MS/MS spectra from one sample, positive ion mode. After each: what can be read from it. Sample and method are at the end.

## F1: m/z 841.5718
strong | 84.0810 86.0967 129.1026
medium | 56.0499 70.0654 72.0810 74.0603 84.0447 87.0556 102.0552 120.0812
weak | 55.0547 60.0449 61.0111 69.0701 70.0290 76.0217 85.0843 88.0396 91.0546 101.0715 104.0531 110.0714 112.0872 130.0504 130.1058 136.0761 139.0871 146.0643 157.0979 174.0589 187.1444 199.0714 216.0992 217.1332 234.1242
Low-mass fragments fit 120.0812 C8H10N+, 102.0552 C4H8NO2+, 101.0715 C4H9N2O+, 87.0556 C3H7N2O+, 86.0967 C5H12N+, 84.0810 C5H10N+, 84.0447 C4H6NO+, 74.0603 C3H8NO+, 72.0810 C4H10N+, 70.0654 C4H8N+, 70.0290 C3H4NO+, 69.0701 C5H9+, 60.0449 C2H6NO+, 56.0499 C3H6N+. Observed at 4.6 min.

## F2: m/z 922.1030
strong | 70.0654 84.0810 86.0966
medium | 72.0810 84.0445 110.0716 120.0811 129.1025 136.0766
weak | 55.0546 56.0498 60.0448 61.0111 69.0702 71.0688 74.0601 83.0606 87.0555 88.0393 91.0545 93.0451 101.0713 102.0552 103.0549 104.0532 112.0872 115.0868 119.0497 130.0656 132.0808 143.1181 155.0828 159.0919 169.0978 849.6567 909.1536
Low-mass fragments fit 136.0766 C8H10NO+, 120.0811 C8H10N+, 103.0549 C8H7+, 102.0552 C4H8NO2+, 101.0713 C4H9N2O+, 91.0545 C7H7+, 87.0555 C3H7N2O+, 86.0966 C5H12N+, 84.0810 C5H10N+, 84.0445 C4H6NO+, 83.0606 C4H7N2+, 74.0601 C3H8NO+, 72.0810 C4H10N+, 70.0654 C4H8N+, 69.0702 C5H9+, 60.0448 C2H6NO+, 56.0498 C3H6N+, 55.0546 C4H7+. Observed at 4.9 min.

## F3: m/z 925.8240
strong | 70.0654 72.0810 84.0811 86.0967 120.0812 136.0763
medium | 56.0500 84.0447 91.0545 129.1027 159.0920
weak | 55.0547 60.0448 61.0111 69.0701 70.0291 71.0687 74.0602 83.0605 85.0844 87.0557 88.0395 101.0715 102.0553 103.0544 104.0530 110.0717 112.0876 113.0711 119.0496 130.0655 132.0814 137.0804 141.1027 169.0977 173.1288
Low-mass fragments fit 159.0920 C10H11N2+, 132.0814 C9H10N+, 130.0655 C9H8N+, 120.0812 C8H10N+, 103.0544 C8H7+, 102.0553 C4H8NO2+, 101.0715 C4H9N2O+, 91.0545 C7H7+, 87.0557 C3H7N2O+, 86.0967 C5H12N+, 84.0811 C5H10N+, 84.0447 C4H6NO+, 74.0602 C3H8NO+, 72.0810 C4H10N+, 70.0654 C4H8N+, 69.0701 C5H9+, 60.0448 C2H6NO+, 56.0500 C3H6N+, 55.0547 C4H7+. Observed at 4.9 min.

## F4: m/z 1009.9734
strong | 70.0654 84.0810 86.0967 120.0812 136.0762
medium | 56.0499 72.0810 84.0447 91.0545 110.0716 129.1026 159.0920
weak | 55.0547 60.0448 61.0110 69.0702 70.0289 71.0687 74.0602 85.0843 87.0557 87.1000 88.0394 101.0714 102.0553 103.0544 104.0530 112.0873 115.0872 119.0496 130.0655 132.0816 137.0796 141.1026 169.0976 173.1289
Low-mass fragments fit 159.0920 C10H11N2+, 132.0816 C9H10N+, 130.0655 C9H8N+, 120.0812 C8H10N+, 103.0544 C8H7+, 102.0553 C4H8NO2+, 101.0714 C4H9N2O+, 91.0545 C7H7+, 87.0557 C3H7N2O+, 86.0967 C5H12N+, 84.0810 C5H10N+, 84.0447 C4H6NO+, 74.0602 C3H8NO+, 72.0810 C4H10N+, 70.0654 C4H8N+, 69.0702 C5H9+, 60.0448 C2H6NO+, 56.0499 C3H6N+, 55.0547 C4H7+. Observed at 4.9 min.

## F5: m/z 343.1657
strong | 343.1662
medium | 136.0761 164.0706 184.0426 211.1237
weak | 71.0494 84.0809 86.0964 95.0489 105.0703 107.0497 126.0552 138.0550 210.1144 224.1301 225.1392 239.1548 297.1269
Best ion formula, uncertain: C19H23N2O4+. Possibly formed in the source. Observed at 4.7 min.
Annotated peaks: 343.1662: C19H23N2O4+ precursor | 239.1548: C16H19N2+ | 225.1392: C15H17N2+ | 224.1301: C12H18NO3+ | 211.1237: C14H15N2+ | 210.1144: C11H16NO3+ | 164.0706: C9H10NO2+ | 138.0550: C7H8NO2+ | 136.0761: C8H10NO+ | 126.0552: C6H8NO2+ | 107.0497: C7H7O+ | 105.0703: C8H9+ | 95.0489: C6H7O+ | 86.0964: C5H12N+ | 84.0809: C5H10N+ | 71.0494: C4H7O+

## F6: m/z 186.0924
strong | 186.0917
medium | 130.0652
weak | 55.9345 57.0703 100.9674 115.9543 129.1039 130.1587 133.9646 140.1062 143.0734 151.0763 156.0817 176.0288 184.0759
Precursor loses CH2O to 156.0817. Low-mass fragments fit 156.0817 C11H10N+, 130.0652 C9H8N+. Observed at 4.3 min.

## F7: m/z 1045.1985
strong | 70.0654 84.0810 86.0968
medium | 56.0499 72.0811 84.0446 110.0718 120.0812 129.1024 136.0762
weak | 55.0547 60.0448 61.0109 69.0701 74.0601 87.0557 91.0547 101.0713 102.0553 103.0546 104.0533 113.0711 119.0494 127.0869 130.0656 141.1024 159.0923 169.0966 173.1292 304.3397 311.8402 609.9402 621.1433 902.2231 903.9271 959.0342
Low-mass fragments fit 130.0656 C9H8N+, 120.0812 C8H10N+, 103.0546 C8H7+, 101.0713 C4H9N2O+, 91.0547 C7H7+, 86.0968 C5H12N+, 84.0810 C5H10N+, 84.0446 C4H6NO+, 74.0601 C3H8NO+, 72.0811 C4H10N+, 70.0654 C4H8N+, 69.0701 C5H9+, 60.0448 C2H6NO+, 56.0499 C3H6N+, 55.0547 C4H7+. Observed at 4.9 min.

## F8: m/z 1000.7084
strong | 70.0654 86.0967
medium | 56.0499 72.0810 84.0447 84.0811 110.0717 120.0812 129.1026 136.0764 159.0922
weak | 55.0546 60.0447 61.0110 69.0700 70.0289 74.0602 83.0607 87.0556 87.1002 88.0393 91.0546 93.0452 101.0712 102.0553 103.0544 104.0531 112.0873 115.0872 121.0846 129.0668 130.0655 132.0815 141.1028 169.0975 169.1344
Low-mass fragments fit 159.0922 C10H11N2+, 132.0815 C9H10N+, 130.0655 C9H8N+, 120.0812 C8H10N+, 103.0544 C8H7+, 91.0546 C7H7+, 87.0556 C3H7N2O+, 86.0967 C5H12N+, 84.0811 C5H10N+, 84.0447 C4H6NO+, 83.0607 C4H7N2+, 74.0602 C3H8NO+, 72.0810 C4H10N+, 70.0654 C4H8N+, 60.0447 C2H6NO+, 56.0499 C3H6N+, 55.0546 C4H7+. Observed at 5.0 min.

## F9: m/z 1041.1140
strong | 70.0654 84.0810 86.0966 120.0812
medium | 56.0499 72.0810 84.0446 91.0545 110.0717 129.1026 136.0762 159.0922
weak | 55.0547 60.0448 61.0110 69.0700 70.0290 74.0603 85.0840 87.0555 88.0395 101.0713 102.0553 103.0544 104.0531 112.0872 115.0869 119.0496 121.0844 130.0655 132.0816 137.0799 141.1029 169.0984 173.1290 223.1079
Low-mass fragments fit 159.0922 C10H11N2+, 132.0816 C9H10N+, 130.0655 C9H8N+, 120.0812 C8H10N+, 115.0869 C5H11N2O+, 102.0553 C4H8NO2+, 101.0713 C4H9N2O+, 91.0545 C7H7+, 87.0555 C3H7N2O+, 86.0966 C5H12N+, 84.0810 C5H10N+, 84.0446 C4H6NO+, 74.0603 C3H8NO+, 72.0810 C4H10N+, 70.0654 C4H8N+, 70.0290 C3H4NO+, 69.0700 C5H9+, 60.0448 C2H6NO+, 56.0499 C3H6N+, 55.0547 C4H7+. Observed at 4.9 min.

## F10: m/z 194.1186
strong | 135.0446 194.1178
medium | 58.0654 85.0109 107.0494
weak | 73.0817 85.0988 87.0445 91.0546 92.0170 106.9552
[M]+ of C11H16NO2; best candidate, uncertain: (4-carboxyphenyl)methyl-trimethylazanium, C[N+](C)(C)Cc1ccc(C(=O)O)cc1. Observed at 4.5 min.
Possible structures for C11H16NO2 [M]+ (probability): 54% (4-carboxyphenyl)methyl-trimethylazanium, C[N+](C)(C)Cc1ccc(C(=O)O)cc1 | 6% (3-carboxyphenyl)methyl-trimethylazanium, C[N+](C)(C)Cc1cccc(C(=O)O)c1 | 40% not listed
Annotated peaks: 194.1178: C11H16NO2+ precursor | 135.0446: C8H7O2+ loss of C3H9N | 107.0494: C7H7O+ loss of C4H9NO | 91.0546: C7H7+ | 87.0445: C4H7O2+ | 58.0654: C3H8N+

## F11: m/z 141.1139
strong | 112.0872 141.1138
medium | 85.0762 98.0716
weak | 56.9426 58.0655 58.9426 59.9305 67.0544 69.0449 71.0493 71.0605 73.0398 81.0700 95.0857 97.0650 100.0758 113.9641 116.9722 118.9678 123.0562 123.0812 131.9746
[M+H]+ of C6H12N4, probably Methenamine, C1N2CN3CN1CN(C2)C3. Observed at 4.8 min.
Possible structures for C6H12N4 [M+H]+ (probability): 86% Methenamine, C1N2CN3CN1CN(C2)C3 | 14% not listed
Annotated peaks: 141.1138: C6H13N4+ precursor | 112.0872: C5H10N3+ loss of CH3N | 98.0716: C4H8N3+ loss of C2H5N | 85.0762: C4H9N2+ loss of C2H4N2 | 71.0605: C3H7N2+ loss of C3H6N2 | 58.0655: C3H8N+ loss of C3H5N3

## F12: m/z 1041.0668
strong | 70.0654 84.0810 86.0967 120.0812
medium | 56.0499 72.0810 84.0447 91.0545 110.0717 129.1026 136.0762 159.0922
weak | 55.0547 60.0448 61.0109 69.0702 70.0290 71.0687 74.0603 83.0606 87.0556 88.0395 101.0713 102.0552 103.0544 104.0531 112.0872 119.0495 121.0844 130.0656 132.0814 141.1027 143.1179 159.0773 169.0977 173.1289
Low-mass fragments fit 159.0922 C10H11N2+, 132.0814 C9H10N+, 130.0656 C9H8N+, 120.0812 C8H10N+, 103.0544 C8H7+, 102.0552 C4H8NO2+, 101.0713 C4H9N2O+, 91.0545 C7H7+, 88.0395 C3H6NO2+, 87.0556 C3H7N2O+, 86.0967 C5H12N+, 84.0810 C5H10N+, 84.0447 C4H6NO+, 74.0603 C3H8NO+, 72.0810 C4H10N+, 70.0654 C4H8N+, 70.0290 C3H4NO+, 69.0702 C5H9+, 60.0448 C2H6NO+, 56.0499 C3H6N+, 55.0547 C4H7+. Observed at 4.9 min.

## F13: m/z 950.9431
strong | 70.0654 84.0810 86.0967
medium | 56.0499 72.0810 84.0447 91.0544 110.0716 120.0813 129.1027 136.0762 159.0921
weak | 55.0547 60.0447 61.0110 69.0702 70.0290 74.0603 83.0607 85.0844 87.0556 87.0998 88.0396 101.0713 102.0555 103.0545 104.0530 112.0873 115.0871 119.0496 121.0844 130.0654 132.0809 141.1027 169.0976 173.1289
Low-mass fragments fit 159.0921 C10H11N2+, 132.0809 C9H10N+, 130.0654 C9H8N+, 120.0813 C8H10N+, 115.0871 C5H11N2O+, 103.0545 C8H7+, 102.0555 C4H8NO2+, 101.0713 C4H9N2O+, 91.0544 C7H7+, 87.0556 C3H7N2O+, 86.0967 C5H12N+, 84.0810 C5H10N+, 84.0447 C4H6NO+, 74.0603 C3H8NO+, 72.0810 C4H10N+, 70.0654 C4H8N+, 69.0702 C5H9+, 60.0447 C2H6NO+, 56.0499 C3H6N+, 55.0547 C4H7+. Observed at 4.9 min.

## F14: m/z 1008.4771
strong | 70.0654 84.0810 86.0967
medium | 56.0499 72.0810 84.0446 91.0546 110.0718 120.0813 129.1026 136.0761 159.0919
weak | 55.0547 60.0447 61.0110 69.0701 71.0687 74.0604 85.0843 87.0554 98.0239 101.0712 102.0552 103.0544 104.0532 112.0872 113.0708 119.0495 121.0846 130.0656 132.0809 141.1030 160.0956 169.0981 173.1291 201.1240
Low-mass fragments fit 159.0919 C10H11N2+, 132.0809 C9H10N+, 130.0656 C9H8N+, 120.0813 C8H10N+, 102.0552 C4H8NO2+, 101.0712 C4H9N2O+, 91.0546 C7H7+, 87.0554 C3H7N2O+, 86.0967 C5H12N+, 84.0810 C5H10N+, 84.0446 C4H6NO+, 74.0604 C3H8NO+, 72.0810 C4H10N+, 70.0654 C4H8N+, 69.0701 C5H9+, 60.0447 C2H6NO+, 56.0499 C3H6N+, 55.0547 C4H7+. Observed at 4.9 min.

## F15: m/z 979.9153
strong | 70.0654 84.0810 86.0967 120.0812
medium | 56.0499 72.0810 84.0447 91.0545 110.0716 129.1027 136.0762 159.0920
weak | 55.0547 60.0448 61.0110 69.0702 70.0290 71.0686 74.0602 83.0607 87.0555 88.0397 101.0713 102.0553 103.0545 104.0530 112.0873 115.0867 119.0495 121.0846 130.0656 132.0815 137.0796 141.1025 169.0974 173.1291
Low-mass fragments fit 159.0920 C10H11N2+, 132.0815 C9H10N+, 130.0656 C9H8N+, 120.0812 C8H10N+, 103.0545 C8H7+, 102.0553 C4H8NO2+, 101.0713 C4H9N2O+, 91.0545 C7H7+, 87.0555 C3H7N2O+, 86.0967 C5H12N+, 84.0810 C5H10N+, 84.0447 C4H6NO+, 74.0602 C3H8NO+, 72.0810 C4H10N+, 70.0654 C4H8N+, 69.0702 C5H9+, 60.0448 C2H6NO+, 56.0499 C3H6N+, 55.0547 C4H7+. Observed at 4.9 min.

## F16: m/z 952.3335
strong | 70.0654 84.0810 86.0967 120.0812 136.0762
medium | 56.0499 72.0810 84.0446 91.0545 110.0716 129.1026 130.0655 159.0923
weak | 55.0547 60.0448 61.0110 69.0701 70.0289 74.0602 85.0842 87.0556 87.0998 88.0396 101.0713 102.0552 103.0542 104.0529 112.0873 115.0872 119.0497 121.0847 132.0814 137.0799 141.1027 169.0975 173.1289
Low-mass fragments fit 132.0814 C9H10N+, 130.0655 C9H8N+, 120.0812 C8H10N+, 102.0552 C4H8NO2+, 101.0713 C4H9N2O+, 91.0545 C7H7+, 87.0556 C3H7N2O+, 86.0967 C5H12N+, 84.0810 C5H10N+, 84.0446 C4H6NO+, 74.0602 C3H8NO+, 72.0810 C4H10N+, 70.0654 C4H8N+, 69.0701 C5H9+, 60.0448 C2H6NO+, 56.0499 C3H6N+, 55.0547 C4H7+. Observed at 4.9 min.

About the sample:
Sample origin: Mus musculus
MS platform: Q Exactive
Material: feces
Strain: C57BL/6J
Method: Q Exactive
Title: Hyperglycemic Gut Antibiotic Resilience
